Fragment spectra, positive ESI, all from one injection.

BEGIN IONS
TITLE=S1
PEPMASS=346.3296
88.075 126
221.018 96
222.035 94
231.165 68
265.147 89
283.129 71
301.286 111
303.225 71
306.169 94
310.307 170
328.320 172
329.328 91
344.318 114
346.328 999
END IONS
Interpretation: Ion formula probably C20H44NO3+. A better scan would help confirm this. Eluted at 453 s.

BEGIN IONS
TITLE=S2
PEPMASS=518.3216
104.108 241 C5H14NO+
105.105 60
136.931 46
195.003 49
313.267 69
314.274 51
363.222 57 C16H37NaO5P+
459.246 542 C21H41NaO7P+ (loss of C3H9N)
460.253 106
515.340 121
515.819 109
516.289 66
516.386 58
518.320 999 C24H50NNaO7P+ (precursor)
END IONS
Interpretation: Tentatively the lipid LPC 16:0 (C24H50NO7P, [M+Na]+). Eluted at 447 s.

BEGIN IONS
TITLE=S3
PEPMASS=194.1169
81.070 74 C6H9+
97.104 88
135.045 364 C8H7O2+ (loss of C3H9N)
149.114 100
152.117 46
161.129 71
194.116 999 C11H16NO2+ (precursor)
END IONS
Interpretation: Ion formula probably C11H16NO2+. Eluted at 464 s.

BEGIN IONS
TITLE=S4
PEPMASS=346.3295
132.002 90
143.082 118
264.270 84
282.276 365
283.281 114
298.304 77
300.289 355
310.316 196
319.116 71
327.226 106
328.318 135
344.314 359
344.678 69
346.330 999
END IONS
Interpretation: The ion is C20H44NO3+. A better scan would help confirm this. Eluted at 449 s.

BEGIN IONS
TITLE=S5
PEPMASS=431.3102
106.051 818 C3H8NO3+
145.061 439 C5H9N2O3+
149.128 161 C6H17N2O2+
163.070 218 C5H11N2O4+
189.125 379 C13H17O+
213.158 181 C11H21N2O2+
251.235 211 C17H31O+
326.268 999 C19H36NO3+
327.268 365
381.683 171
397.309 419
413.298 493 C22H41N2O5+ (loss of H2O)
415.289 322
431.312 365 C22H43N2O6+ (precursor)
END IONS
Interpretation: Ion formula probably C22H43N2O6+. A better scan would help confirm this. Eluted at 452 s.

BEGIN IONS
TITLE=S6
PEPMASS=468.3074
149.095 299 C10H13O+
179.174 59
189.126 315 C13H17O+
190.127 77
231.135 61 C15H19O2+
313.272 613 C19H37O3+
327.282 62
411.368 62
412.365 70
429.374 107
450.297 280 C22H45NO6P+ (loss of H2O)
452.286 60
466.261 51
468.309 999 C22H47NO7P+ (precursor)
END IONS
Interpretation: The ion is C22H47NO7P+. A better scan would help confirm this. Eluted at 449 s.

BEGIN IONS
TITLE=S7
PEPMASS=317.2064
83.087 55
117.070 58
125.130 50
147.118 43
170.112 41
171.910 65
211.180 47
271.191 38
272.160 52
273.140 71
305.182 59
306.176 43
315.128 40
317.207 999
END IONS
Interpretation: The ion is C18H30NaO3+. Another ion of the same compound would help confirm this. Eluted at 478 s.

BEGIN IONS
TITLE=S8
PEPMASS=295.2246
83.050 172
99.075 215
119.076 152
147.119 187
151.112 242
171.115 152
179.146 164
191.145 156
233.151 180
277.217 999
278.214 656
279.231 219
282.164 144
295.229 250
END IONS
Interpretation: The ion is C18H31O3+. A better scan would help confirm this. Much of the strong signal is not assigned to this ion. Eluted at 468 s.

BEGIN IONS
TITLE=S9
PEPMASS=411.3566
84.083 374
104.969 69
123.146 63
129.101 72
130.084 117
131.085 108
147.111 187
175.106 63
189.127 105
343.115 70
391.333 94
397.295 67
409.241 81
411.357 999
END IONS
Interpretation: The ion is C24H47N2O3+. A better scan would help confirm this. Eluted at 450 s.

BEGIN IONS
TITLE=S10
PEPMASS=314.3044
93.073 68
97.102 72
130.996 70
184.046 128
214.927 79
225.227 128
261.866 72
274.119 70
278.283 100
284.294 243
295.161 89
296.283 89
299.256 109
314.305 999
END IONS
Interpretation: Ion formula probably C19H40NO2+. Eluted at 461 s.

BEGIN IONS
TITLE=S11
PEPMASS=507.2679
109.103 37
176.990 47 C3H7NaO5P+
195.001 189 C3H9NaO6P+
269.039 73
313.271 227 C19H37O3+
314.278 37
415.215 44
489.266 35
490.255 40
504.302 88
504.337 91
505.347 173
505.732 47
507.268 999 C22H45NaO9P+ (precursor)
END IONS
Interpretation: Tentatively the lipid LPG 16:0 (C22H45O9P, [M+Na]+). A better scan would help confirm this. Eluted at 464 s.

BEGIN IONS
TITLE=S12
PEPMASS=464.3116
155.008 41 C3H8O5P+
173.021 38
249.253 24
292.298 282 C20H38N+
293.298 48
296.291 41 C19H38NO+
310.308 132 C20H40NO+
313.270 56 C19H37O3+
327.287 214 C20H39O3+
390.276 55 C20H41NO4P+ (loss of C3H6O2)
446.303 70 C23H45NO5P+ (loss of H2O)
450.298 101 C22H45NO6P+ (loss of CH2)
461.315 28
464.312 999 C23H47NO6P+ (precursor)
END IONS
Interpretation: Ion formula probably C23H47NO6P+. Eluted at 472 s.

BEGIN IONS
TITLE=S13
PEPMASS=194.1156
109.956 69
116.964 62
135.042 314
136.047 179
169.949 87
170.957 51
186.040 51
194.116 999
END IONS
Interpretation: The ion is C11H16NO2+. A better scan would help confirm this. Eluted at 457 s.

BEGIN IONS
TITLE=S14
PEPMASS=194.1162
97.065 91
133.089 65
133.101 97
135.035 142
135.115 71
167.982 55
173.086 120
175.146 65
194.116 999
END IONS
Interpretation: Ion formula probably C11H16NO2+. A better scan would help confirm this. Eluted at 462 s.

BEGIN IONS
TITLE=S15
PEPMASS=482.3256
123.118 50
133.099 59 C10H13+
155.006 46
232.193 45
262.152 55
313.273 999 C19H37O3+
314.272 129
327.287 240 C20H39O3+
443.344 50
449.253 48
464.315 113 C23H47NO6P+ (loss of H2O)
467.288 87
480.347 64
482.328 468 C23H49NO7P+ (precursor)
END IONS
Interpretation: Ion formula probably C23H49NO7P+. Another ion of the same compound would help confirm this. Eluted at 478 s.

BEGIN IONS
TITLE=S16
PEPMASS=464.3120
95.086 31 C7H11+
149.093 32
155.008 39
292.298 377 C20H38N+
293.300 61
310.308 75 C20H40NO+
327.288 43 C20H39O3+
390.285 59
409.303 31 C21H46O5P+ (loss of C2HNO)
446.299 71 C23H45NO5P+ (loss of H2O)
447.300 31
461.256 34
461.321 57
464.311 999 C23H47NO6P+ (precursor)
END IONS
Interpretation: Ion formula probably C23H47NO6P+. Eluted at 477 s.

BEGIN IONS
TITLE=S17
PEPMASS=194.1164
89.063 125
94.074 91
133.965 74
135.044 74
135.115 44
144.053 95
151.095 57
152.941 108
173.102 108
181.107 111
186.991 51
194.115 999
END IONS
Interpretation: Ion formula probably C11H16NO2+. A better scan would help confirm this. Eluted at 454 s.

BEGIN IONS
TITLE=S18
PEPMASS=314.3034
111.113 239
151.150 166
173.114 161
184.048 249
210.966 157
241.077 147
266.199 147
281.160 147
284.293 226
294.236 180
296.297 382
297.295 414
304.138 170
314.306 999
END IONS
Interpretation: The ion is C19H40NO2+. A better scan would help confirm this. Much of the strong signal is not assigned to this ion. Eluted at 462 s.

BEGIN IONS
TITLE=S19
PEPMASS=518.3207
86.100 76
104.108 461 C5H14NO+
145.097 68
184.072 98
261.180 62
313.273 166 C19H37O3+
440.192 63
459.246 933 C21H41NaO7P+ (loss of C3H9N)
499.360 86
501.316 63
515.327 94
515.380 68
516.388 86
518.322 999 C24H50NNaO7P+ (precursor)
END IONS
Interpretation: Tentatively the lipid LPC 16:0 (C24H50NO7P, [M+Na]+). Eluted at 449 s.

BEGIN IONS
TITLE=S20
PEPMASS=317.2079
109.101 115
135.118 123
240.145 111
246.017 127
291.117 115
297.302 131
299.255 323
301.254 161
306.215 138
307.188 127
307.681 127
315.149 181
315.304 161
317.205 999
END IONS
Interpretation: Low-mass fragments fit 109.101 C8H13+. Eluted at 470 s.

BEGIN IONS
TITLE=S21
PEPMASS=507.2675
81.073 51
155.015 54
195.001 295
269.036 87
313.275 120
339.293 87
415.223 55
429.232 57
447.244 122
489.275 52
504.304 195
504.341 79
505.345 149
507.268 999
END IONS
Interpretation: The ion is C22H45NaO9P+. A better scan would help confirm this. Eluted at 469 s.

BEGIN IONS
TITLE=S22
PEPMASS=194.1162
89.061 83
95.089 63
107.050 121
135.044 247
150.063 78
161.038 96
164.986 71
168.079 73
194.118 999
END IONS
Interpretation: Ion formula probably C11H16NO2+. Eluted at 461 s.

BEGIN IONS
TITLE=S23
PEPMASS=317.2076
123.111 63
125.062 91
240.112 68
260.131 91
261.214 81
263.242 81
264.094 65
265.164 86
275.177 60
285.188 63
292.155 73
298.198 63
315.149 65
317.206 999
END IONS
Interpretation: The ion is C18H30NaO3+. Another ion of the same compound would help confirm this. Eluted at 477 s.

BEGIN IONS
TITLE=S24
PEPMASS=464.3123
97.103 48
121.103 61
155.008 97 C3H8O5P+
189.127 66 C13H17O+
201.161 48 C15H21+
292.300 472 C20H38N+
293.300 48
296.293 98 C19H38NO+
310.309 142 C20H40NO+
313.283 87
327.288 815 C20H39O3+
445.340 61
450.295 109 C22H45NO6P+ (loss of CH2)
464.314 999 C23H47NO6P+ (precursor)
END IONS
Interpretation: Tentatively the lipid LPE O-18:2 (C23H46NO6P, [M+H]+). A better scan would help confirm this. Eluted at 471 s.

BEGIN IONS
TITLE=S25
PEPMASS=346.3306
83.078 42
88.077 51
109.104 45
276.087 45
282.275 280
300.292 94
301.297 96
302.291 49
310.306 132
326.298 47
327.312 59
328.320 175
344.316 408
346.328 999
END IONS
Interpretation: Ion formula probably C20H44NO3+. Eluted at 448 s.

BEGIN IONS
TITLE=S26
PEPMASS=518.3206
104.107 336 C5H14NO+
146.982 138 C2H5NaO4P+
147.987 53
184.072 123
313.272 206 C19H37O3+
459.245 718 C21H41NaO7P+ (loss of C3H9N)
460.253 101
501.318 64
515.316 119
515.822 49
516.267 47
516.339 72
516.379 41
518.319 999 C24H50NNaO7P+ (precursor)
END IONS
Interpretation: Tentatively the lipid LPC 16:0 (C24H50NO7P, [M+Na]+). Eluted at 448 s.

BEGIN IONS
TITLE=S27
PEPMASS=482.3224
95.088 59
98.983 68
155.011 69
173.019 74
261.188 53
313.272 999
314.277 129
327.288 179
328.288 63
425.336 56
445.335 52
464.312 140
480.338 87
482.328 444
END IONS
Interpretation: Losses from the precursor: H2O to 464.312. Ranked ion formulas (unconfirmed): C23H49NO7P+ 0.77. If right, neutral C23H48NO7P, [M+H]+. Under C23H49NO7P+: main product ions: 464.312 C23H47NO6P+, 327.288 C20H39O3+, 313.272 C19H37O3+, 173.019 C3H10O6P+, 98.983 H4O4P+. Eluted at 477 s.

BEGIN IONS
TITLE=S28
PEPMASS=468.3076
76.076 134 C3H10NO+
95.085 40 C7H11+
139.079 38
149.096 75 C10H13O+
189.129 98
204.150 36
313.271 388 C19H37O3+
314.275 85
327.283 103
328.291 93
411.360 64
447.343 43
450.298 115 C22H45NO6P+ (loss of H2O)
468.307 999 C22H47NO7P+ (precursor)
END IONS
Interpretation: The ion is C22H47NO7P+. A better scan would help confirm this. Eluted at 450 s.

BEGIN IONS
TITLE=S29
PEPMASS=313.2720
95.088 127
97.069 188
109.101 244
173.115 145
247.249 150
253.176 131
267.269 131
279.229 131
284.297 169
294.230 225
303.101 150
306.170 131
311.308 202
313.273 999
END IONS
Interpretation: Ion formula probably C19H37O3+. A better scan would help confirm this. Much of the strong signal is not assigned to this ion. Eluted at 466 s.

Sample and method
Organism or sample type: Mus musculus
Instrument: maXis
This injection: genotype: Iga knockout; extract: ethanol-water (9:1); time: 5 months; strain: FVB; method: reverse phase C18, ESI positive, maXis Impact HD; antibiotics: none; treatment: high-fat diet; health: FVB, NASH driven HCC, no IgA; material: feces
Title: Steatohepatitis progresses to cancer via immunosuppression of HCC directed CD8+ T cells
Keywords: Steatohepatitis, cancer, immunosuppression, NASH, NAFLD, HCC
